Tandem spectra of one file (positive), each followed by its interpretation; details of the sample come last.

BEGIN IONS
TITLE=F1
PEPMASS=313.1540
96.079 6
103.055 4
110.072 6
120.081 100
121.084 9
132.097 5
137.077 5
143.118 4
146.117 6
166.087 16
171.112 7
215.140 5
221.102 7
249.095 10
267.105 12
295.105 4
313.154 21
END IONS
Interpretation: Tentatively Phe-Phe, NC(Cc1ccccc1)C(=O)NC(Cc1ccccc1)C(=O)O or a related isomer (C18H20N2O3, [M+H]+). Likely class: Carboxylic acids and derivatives. Estimated probability 0.58. RT 3.6 min.
Peak formulas, by exact mass: 313.154 C18H21N2O3+ (precursor) | 171.112 C8H15N2O2+ | 166.087 C9H12NO2+ | 143.118 C7H15N2O+ | 120.081 C8H10N+ | 103.055 C8H7+
Possible structures for C18H20N2O3 [M+H]+ (probability): Phe-Phe, NC(Cc1ccccc1)C(=O)NC(Cc1ccccc1)C(=O)O: 0.34 | none of these: 0.66

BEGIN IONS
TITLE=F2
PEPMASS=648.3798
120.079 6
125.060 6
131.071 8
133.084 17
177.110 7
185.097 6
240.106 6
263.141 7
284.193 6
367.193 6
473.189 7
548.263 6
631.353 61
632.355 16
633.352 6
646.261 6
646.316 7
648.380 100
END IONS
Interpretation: Composition C28H58NO15+; not identified further. This scan alone may not settle the call. RT 3.7 min.

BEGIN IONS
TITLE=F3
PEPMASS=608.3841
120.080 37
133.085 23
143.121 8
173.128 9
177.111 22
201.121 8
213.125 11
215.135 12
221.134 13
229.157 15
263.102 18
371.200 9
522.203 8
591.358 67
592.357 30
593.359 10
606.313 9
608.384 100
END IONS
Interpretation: Best ion formula, uncertain: C26H58NO14+. This scan alone may not settle the call. RT 3.7 min.

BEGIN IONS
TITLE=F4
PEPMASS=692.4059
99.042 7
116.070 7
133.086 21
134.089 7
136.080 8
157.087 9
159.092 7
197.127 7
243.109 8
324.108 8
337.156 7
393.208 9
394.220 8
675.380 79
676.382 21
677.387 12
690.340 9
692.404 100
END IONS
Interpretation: Ion C30H62NO16+, likely [M+NH4]+ of C30H58O16; structure open. This scan alone may not settle the call. Estimated probability 0.86. RT 3.7 min.
Peak formulas, by exact mass: 692.404 C30H62NO16+ (precursor) | 675.380 C30H59O16+ (NH3 lost) | 324.108 C15H18NO7+ | 133.086 C6H13O3+
Possible structures for C30H58O16 [M+NH4]+ (probability): OCCOCCOCCOCCOCCOCCOC1COC2C(OCCOCCOCCOCCOCCOCCO)COC12 (in silico): 0.07 | O=C(O)CCCCC(=O)OCCOCCOCCOCCOCCOCCOCCOCCOCCOCCOCCOCCO: 0.03 | O=C(CCCCC(=O)OCCOCCOCCOCCOCCOCCO)OCCOCCOCCOCCOCCOCCO (in silico): 0.03 | none of these: 0.87

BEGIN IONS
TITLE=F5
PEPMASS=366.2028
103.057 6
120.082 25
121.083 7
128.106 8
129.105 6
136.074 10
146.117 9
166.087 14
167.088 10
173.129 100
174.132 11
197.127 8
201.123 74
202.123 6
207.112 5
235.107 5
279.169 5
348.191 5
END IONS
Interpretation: Ion C18H28N3O5+, likely [M+H]+ of C18H27N3O5; structure open. Likely class: Polypeptides. Estimated probability 0.95. RT 3.7 min.
Peak formulas, by exact mass: 348.191 C18H26N3O4+ (H2O lost) | 279.169 C15H23N2O3+ (C3H5NO2 lost) | 235.107 C12H15N2O3+ | 207.112 C11H15N2O2+ | 202.123 C13H16NO+ | 201.123 C9H17N2O3+ | 173.129 C8H17N2O2+ | 166.087 C9H12NO2+ | 146.117 C7H16NO2+
Possible structures for C18H27N3O5 [M+H]+ (probability): Ser-Leu-Phe, CC(C)CC(NC(=O)C(N)CO)C(=O)NC(Cc1ccccc1)C(=O)O: 0.08 | Ser-Ile-Phe, CCC(C)C(NC(=O)C(N)CO)C(=O)NC(Cc1ccccc1)C(=O)O: 0.05 | none of these: 0.87

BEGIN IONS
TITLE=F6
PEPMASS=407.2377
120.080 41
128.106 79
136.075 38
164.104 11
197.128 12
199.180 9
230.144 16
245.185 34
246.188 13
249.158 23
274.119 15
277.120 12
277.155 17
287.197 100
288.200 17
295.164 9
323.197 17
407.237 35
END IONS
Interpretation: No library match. Candidate ion formulas, none certain: C18H35N2O8+ (80% of fragment height). Precursor loses C6H10O5 to 245.185. Low-mass fragments fit 120.080 C8H10N+. Commonly read as 120.080 (phenylalanine immonium), though other structures fit. RT 3.8 min.

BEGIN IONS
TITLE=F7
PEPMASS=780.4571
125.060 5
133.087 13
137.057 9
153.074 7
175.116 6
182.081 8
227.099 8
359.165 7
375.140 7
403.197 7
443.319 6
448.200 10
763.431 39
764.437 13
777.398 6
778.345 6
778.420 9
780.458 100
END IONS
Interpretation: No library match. No formula scored well. Precursor loses NH3 to 763.431. Low-mass fragments fit 133.087 C6H13O3+, 125.060 C7H9O2+. Commonly read as 133.087 (polyethylene glycol unit), though other structures fit. RT 3.8 min.

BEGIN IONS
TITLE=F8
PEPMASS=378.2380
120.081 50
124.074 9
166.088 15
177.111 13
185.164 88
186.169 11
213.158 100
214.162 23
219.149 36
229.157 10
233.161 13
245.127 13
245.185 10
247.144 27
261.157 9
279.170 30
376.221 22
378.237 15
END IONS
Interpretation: Composition C20H32N3O4+; not identified further. Estimated probability 1.00. RT 3.8 min.
Peak formulas, by exact mass: 378.237 C20H32N3O4+ (precursor) | 279.170 C15H23N2O3+ (C5H9NO lost) | 247.144 C14H19N2O2+ | 245.185 C12H25N2O3+ | 245.127 C14H17N2O2+ | 219.149 C13H19N2O+ | 185.164 C10H21N2O+ | 120.081 C8H10N+

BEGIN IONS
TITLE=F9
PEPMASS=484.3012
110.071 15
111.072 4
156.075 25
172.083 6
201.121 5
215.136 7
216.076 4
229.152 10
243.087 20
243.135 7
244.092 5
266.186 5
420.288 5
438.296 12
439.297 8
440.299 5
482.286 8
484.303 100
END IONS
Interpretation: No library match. No formula scored well. Precursor loses CH2O2 to 438.296. Low-mass fragments fit 110.071 C5H8N3+. Commonly read as 110.071 (histidine immonium), though other structures fit. RT 3.9 min.

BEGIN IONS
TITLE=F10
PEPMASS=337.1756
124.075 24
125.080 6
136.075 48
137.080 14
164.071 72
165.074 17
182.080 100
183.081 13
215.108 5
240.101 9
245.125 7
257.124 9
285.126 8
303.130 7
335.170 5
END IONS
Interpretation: Best ion formula, uncertain: C17H25N2O5+. This ion alone may not settle the call. RT 4.0 min.

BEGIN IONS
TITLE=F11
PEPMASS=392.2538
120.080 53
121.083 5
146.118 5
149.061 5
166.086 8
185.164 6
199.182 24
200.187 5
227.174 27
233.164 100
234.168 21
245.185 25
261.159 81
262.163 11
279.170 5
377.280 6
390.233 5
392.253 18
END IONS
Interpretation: Tentatively Phe-Ile-Leu, CCC(C)C(NC(=O)C(N)Cc1ccccc1)C(=O)NC(CC(C)C)C(=O)O or a related isomer (C21H33N3O4, [M+H]+). Likely class: Polypeptides. Estimated probability 0.52. RT 4.1 min.
Peak formulas, by exact mass: 392.253 C21H34N3O4+ (precursor) | 279.170 C15H23N2O3+ | 261.159 C15H21N2O2+ | 245.185 C12H25N2O3+ | 233.164 C14H21N2O+ | 185.164 C10H21N2O+ | 166.086 C9H12NO2+ | 146.118 C7H16NO2+ | 120.080 C8H10N+

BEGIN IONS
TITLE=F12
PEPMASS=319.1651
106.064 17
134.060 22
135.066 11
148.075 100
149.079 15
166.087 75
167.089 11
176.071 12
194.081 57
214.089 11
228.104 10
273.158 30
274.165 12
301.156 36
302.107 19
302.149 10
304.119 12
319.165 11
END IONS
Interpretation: Ion C17H23N2O4+, likely [M+H]+ of C17H22N2O4; structure open. This scan alone may not settle the call. Estimated probability 0.79. RT 4.1 min.
Peak formulas, by exact mass: 319.165 C17H23N2O4+ (precursor) | 301.156 C17H21N2O3+ (H2O lost) | 194.081 C10H12NO3+ | 166.087 C9H12NO2+ | 148.075 C9H10NO+ | 134.060 C8H8NO+

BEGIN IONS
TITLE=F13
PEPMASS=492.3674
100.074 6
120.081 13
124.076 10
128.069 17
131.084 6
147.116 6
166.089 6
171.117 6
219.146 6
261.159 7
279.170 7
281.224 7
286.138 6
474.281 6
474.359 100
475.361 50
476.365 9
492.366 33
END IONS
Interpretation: Best ion formula, uncertain: C29H50NO5+. This scan alone may not settle the call. Estimated probability 0.74. RT 4.2 min.
Peak formulas, by exact mass: 492.366 C29H50NO5+ (precursor) | 474.359 C29H48NO4+ (H2O lost) | 171.117 C13H15+ | 147.116 C11H15+ | 124.076 C7H10NO+ | 120.081 C8H10N+

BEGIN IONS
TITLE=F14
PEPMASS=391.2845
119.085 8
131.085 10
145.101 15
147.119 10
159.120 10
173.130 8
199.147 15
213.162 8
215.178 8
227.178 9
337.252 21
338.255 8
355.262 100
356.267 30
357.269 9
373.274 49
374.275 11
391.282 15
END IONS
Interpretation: Tentatively 3a,7k-chenodeoxy-cholic-acid, CC(CCC(=O)O)C1CCC2C3C(=O)CC4CC(O)CCC4(C)C3CCC12C or a related isomer (C24H38O4, [M+H]+). Likely class: Steroids and steroid derivatives. Estimated probability 0.64. RT 4.2 min.
Peak formulas, by exact mass: 391.282 C24H39O4+ (precursor) | 373.274 C24H37O3+ (H2O lost) | 355.262 C24H35O2+ (2 H2O lost) | 337.252 C24H33O+ (3 H2O lost) | 227.178 C17H23+ | 199.147 C15H19+ | 145.101 C11H13+ | 131.085 C10H11+ | 119.085 C9H11+
Possible structures (probability): 3a,7k-chenodeoxy-cholic-acid, CC(CCC(=O)O)C1CCC2C3C(=O)CC4CC(O)CCC4(C)C3CCC12C as [M+H]+: 0.21 | 3beta-Hydroxy-11-oxo-5beta-cholan-24-oic Acid, CC(CCC(=O)O)C1CCC2C3CCC4CC(O)CCC4(C)C3C(=O)CC12C as [M+H]+: 0.09 | CC(CCC(=O)O)C1CCC2C3CC(=O)C4CC(O)CCC4(C)C3CCC12C as [M+H]+: 0.08 | 6a,12a-Dihydroxylithocholic acid, CC(CCC(=O)O)C1CCC2C3CC(O)C4CC(O)CCC4(C)C3CC(O)C12C as [M+H-H2O]+: 0.05 | CC(CCC(=O)O)C1CCC2C3CCC4CCCCC4(C)C3C(=O)C(O)C12C as [M+H]+: 0.03 | none of these: 0.54

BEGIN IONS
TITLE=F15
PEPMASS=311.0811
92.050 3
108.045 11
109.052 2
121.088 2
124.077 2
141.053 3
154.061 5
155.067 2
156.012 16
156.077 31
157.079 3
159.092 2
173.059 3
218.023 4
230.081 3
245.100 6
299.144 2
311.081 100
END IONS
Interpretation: Likely Sulfadimethoxine, COc1cc(NS(=O)(=O)c2ccc(N)cc2)nc(OC)n1 (C12H14N4O4S, [M+H]+). Likely class: Benzene and substituted derivatives. Estimated probability 0.77. RT 4.3 min.
Peak formulas, by exact mass: 311.081 C12H15N4O4S+ (precursor) | 218.023 C6H8N3O4S+ (C6H7N lost) | 159.092 C10H11N2+ | 156.077 C6H10N3O2+ | 156.012 C6H6NO2S+ | 154.061 C6H8N3O2+ | 124.077 C7H10NO+ | 109.052 C4H5N4+ | 108.045 C6H6NO+
Possible structures for C12H14N4O4S [M+H]+ (probability): Sulfadimethoxine, COc1cc(NS(=O)(=O)c2ccc(N)cc2)nc(OC)n1: 0.77 | sulphamoprine, COc1cc(OC)nc(NS(=O)(=O)c2ccc(N)cc2)n1: 0.09 | Sulfadoxine, COc1ncnc(NS(=O)(=O)c2ccc(N)cc2)c1OC: 0.05 | none of these: 0.09

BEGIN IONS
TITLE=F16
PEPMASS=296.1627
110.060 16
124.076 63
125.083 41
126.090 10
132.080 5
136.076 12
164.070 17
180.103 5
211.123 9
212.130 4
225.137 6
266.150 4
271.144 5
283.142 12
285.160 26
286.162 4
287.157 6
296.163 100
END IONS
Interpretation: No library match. No formula scored well. Low-mass fragments fit 136.076 C8H10NO+, 132.080 C9H10N+, 124.076 C7H10NO+, 110.060 C6H8NO+. Commonly read as 136.076 (tyrosine immonium), though other structures fit. RT 4.3 min.

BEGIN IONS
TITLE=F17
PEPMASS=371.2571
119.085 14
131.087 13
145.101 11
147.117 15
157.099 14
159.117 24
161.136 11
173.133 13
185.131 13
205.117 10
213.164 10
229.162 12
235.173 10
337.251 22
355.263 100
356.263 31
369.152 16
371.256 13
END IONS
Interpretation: Composition C24H35O3+; not identified further. May be an in-source fragment. RT 4.4 min.

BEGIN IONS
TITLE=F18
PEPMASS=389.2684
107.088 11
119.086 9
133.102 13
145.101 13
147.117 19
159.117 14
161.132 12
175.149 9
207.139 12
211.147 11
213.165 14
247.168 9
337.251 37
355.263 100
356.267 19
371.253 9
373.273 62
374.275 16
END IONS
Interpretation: Best ion formula, uncertain: C24H37O4+. RT 4.4 min.

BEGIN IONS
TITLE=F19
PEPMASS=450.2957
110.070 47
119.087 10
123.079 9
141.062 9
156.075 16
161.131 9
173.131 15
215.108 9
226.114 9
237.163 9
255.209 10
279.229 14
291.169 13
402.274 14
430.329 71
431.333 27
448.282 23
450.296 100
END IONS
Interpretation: Best ion formula, uncertain: C24H40N3O5+. This ion alone may not settle the call. RT 4.5 min.

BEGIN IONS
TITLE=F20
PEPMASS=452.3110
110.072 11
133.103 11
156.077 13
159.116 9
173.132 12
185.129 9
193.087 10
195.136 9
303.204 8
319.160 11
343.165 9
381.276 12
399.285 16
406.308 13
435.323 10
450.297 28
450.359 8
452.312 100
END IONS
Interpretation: Composition C24H42N3O5+; not identified further. This scan alone may not settle the call. RT 4.5 min.

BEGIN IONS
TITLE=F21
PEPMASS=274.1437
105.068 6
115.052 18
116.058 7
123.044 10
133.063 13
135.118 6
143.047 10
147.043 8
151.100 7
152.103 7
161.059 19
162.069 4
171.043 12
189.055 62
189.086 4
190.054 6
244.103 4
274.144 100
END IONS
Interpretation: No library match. Candidate ion formulas, none certain: C16H20NO3+ (40% of fragment height). If right, neutral C16H19NO3, [M+H]+. Under C16H20NO3+: assigned ions: 189.055 C11H9O3+, 171.043 C11H7O2+, 161.059 C10H9O2+, 147.043 C9H7O2+, 135.118 C10H15+, 123.044 C7H7O2+. RT 4.5 min.

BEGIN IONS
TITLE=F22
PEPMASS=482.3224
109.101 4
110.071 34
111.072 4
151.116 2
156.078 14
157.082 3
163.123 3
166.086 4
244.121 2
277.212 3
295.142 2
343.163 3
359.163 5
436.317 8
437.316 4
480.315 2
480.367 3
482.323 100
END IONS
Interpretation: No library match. Candidate ion formulas, none certain: C25H44N3O6+ (55% of fragment height). Precursor loses CH2O2 to 436.317. Low-mass fragments fit 163.123 C10H15N2+, 110.071 C5H8N3+, 109.101 C8H13+. Commonly read as 110.071 (histidine immonium), though other structures fit. RT 4.6 min.

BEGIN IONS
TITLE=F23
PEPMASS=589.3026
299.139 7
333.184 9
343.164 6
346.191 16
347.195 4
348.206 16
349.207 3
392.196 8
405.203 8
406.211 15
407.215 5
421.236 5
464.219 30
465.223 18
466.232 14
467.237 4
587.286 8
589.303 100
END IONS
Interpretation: Ion C33H41N4O6+, likely [M+H]+ of C33H40N4O6; structure open. Likely class: Tetrapyrroles and derivatives. Estimated probability 0.81. RT 4.7 min.
Peak formulas, by exact mass: 589.303 C33H41N4O6+ (precursor) | 466.232 C26H32N3O5+ | 465.223 C26H31N3O5+• | 464.219 C26H30N3O5+ | 406.211 C24H28N3O3+ | 405.203 C21H29N2O6+ | 392.196 C23H26N3O3+ | 348.206 C22H26N3O+ | 346.191 C22H24N3O+ | 343.164 C19H23N2O4+ | 333.184 C23H25O2+ | 299.139 C17H19N2O3+
Possible structures for C33H40N4O6 [M+H]+ (probability): CC=C1C(=CC2=NC(=Cc3[nH]c(CC4NC(=O)C(CC)=C4C)c(C)c3CCC(=O)O)C(CCC(=O)O)=C2C)NC(=O)C1C (in silico): 0.10 | none of these: 0.90

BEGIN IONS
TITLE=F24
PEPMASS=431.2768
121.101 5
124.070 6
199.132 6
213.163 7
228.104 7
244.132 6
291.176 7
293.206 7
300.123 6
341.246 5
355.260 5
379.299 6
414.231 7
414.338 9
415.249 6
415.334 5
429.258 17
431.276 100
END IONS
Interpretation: Best ion formula, uncertain: C24H40NaO5+. RT 4.7 min.

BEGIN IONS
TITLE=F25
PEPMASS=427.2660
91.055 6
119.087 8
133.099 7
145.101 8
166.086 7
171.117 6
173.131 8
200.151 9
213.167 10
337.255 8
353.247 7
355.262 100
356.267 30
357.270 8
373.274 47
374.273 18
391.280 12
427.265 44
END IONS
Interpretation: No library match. No formula scored well. Low-mass fragments fit 171.117 C13H15+, 145.101 C11H13+, 91.055 C7H7+. RT 4.7 min.

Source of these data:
Sample origin: Homo sapiens
MS platform: maXis
Study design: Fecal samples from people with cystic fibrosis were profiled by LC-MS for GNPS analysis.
Clinical group: cystic fibrosis
Material: feces
Study: CF Fecal study
